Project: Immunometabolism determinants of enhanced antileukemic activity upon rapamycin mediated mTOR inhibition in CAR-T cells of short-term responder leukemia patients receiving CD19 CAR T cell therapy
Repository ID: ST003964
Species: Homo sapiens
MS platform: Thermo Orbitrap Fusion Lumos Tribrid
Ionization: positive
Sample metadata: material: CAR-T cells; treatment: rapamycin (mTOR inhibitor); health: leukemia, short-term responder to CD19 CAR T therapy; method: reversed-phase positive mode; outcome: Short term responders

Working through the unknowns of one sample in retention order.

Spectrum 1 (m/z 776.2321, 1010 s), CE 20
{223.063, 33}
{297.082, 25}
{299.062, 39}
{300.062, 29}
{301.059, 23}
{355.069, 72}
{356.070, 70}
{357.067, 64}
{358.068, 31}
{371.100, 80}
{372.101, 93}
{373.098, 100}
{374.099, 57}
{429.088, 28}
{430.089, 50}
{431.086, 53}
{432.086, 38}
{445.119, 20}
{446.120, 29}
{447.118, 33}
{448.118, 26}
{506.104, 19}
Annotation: Likely siloxane background ion. This scan alone may not settle the call.

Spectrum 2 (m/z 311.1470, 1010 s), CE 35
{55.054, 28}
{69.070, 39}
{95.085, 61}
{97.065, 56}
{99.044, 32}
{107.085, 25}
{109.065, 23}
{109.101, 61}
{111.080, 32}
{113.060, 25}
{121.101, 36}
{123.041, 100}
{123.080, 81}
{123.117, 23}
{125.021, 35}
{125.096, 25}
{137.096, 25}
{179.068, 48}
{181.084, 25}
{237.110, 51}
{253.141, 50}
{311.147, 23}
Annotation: Likely formula C14H24O6 ([M+Na]+, ion C14H24NaO6+). This scan alone may not settle the call.
Assigned peaks: 311.147 C14H24NaO6+ (precursor); 253.141 C12H22NaO4+ loss of C2H2O2; 237.110 C11H18NaO4+ loss of C3H6O2; 181.084 C8H14NaO3+; 179.068 C8H12NaO3+; 137.096 C9H13O+; 125.096 C8H13O+; 125.021 C4H6NaO3+; 123.117 C9H15+; 123.080 C8H11O+; 123.041 C5H8NaO2+; 121.101 C9H13+; 113.060 C6H9O2+; 111.080 C7H11O+; 109.101 C8H13+; 109.065 C7H9O+; 107.085 C8H11+; 99.044 C5H7O2+; 97.065 C6H9O+; 95.085 C7H11+; 69.070 C5H9+; 55.054 C4H7+

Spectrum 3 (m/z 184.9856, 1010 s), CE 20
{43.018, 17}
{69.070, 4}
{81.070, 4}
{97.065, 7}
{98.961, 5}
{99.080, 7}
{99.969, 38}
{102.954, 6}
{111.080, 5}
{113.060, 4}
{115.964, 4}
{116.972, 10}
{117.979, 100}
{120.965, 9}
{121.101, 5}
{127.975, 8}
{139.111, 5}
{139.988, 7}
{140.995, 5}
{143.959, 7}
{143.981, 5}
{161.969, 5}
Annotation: Likely inorganic or metal-containing ion. This scan alone may not settle the call.
